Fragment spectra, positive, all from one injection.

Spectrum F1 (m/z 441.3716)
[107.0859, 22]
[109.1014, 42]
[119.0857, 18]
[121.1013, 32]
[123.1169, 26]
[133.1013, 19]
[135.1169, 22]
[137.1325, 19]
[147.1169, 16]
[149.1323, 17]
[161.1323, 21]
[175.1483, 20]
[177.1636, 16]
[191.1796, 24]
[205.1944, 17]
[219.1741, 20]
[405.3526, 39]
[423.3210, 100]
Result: Fragments with one fitting formula: 161.1323 C12H17+, 149.1323 C11H17+, 147.1169 C11H15+, 137.1325 C10H17+, 135.1169 C10H15+, 133.1013 C10H13+, 123.1169 C9H15+, 121.1013 C9H13+, 119.0857 C9H11+, 109.1014 C8H13+, 107.0859 C8H11+. No formula scored well. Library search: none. Retention time: 6.8 min.

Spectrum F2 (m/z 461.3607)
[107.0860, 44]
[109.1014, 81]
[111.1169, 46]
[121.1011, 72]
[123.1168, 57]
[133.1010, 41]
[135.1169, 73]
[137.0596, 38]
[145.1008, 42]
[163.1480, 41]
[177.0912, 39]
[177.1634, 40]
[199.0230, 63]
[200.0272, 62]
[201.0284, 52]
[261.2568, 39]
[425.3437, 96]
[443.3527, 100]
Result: Fragments with one fitting formula: 163.1480 C12H19+, 145.1008 C11H13+, 135.1169 C10H15+, 133.1010 C10H13+, 123.1168 C9H15+, 121.1011 C9H13+, 111.1169 C8H15+, 109.1014 C8H13+, 107.0860 C8H11+. No formula scored well. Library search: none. Retention time: 6.8 min.

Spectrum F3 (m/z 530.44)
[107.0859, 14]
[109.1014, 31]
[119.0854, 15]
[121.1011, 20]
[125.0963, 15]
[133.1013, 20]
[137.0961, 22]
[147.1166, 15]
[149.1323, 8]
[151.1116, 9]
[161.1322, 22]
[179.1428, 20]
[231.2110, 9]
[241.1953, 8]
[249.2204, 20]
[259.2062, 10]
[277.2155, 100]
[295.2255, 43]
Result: Fragments with one fitting formula: 161.1322 C12H17+, 151.1116 C10H15O+, 149.1323 C11H17+, 147.1166 C11H15+, 137.0961 C9H13O+, 133.1013 C10H13+, 125.0963 C8H13O+, 121.1011 C9H13+, 119.0854 C9H11+, 109.1014 C8H13+, 107.0859 C8H11+. No formula scored well. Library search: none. Retention time: 6.8 min.

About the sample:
Organisms in the study include: Homo sapiens, Felis catus
Acquired on: qExactive
Extract: 70% methanol swab extract
Method: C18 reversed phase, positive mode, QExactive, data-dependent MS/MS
Dataset: Fermentation Festival Samples GNPS
Keywords: Fermentation
